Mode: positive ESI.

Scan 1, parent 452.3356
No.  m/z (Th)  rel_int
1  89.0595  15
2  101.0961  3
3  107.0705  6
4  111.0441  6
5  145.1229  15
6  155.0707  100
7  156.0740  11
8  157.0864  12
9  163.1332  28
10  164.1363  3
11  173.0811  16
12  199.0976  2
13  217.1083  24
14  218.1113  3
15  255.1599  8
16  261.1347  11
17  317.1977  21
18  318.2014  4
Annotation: Low-mass fragments fit 163.1332 C8H19O3+, 107.0705 C4H11O3+, 89.0595 C4H9O2+. Commonly read as 89.0595 (polyethylene glycol unit), though other structures fit. The spectrum may be mixed. Observed at 315 s.

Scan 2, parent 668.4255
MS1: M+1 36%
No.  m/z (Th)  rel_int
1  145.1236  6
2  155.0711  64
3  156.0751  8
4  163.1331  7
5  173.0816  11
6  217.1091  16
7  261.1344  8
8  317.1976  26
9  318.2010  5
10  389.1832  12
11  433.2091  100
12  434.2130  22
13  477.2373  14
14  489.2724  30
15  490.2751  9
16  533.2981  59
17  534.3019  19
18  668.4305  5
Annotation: Low-mass fragments fit 163.1331 C8H19O3+, 145.1236 C8H17O2+. Observed at 314 s.

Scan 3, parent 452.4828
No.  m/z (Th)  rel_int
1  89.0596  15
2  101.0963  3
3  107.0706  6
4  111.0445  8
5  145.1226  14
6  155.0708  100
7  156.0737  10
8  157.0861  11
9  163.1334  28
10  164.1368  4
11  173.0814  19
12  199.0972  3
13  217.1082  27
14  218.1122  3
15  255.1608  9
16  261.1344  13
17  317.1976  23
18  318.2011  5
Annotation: Low-mass fragments fit 163.1334 C8H19O3+, 107.0706 C4H11O3+, 89.0596 C4H9O2+. The spectrum may be mixed. Observed at 314 s.

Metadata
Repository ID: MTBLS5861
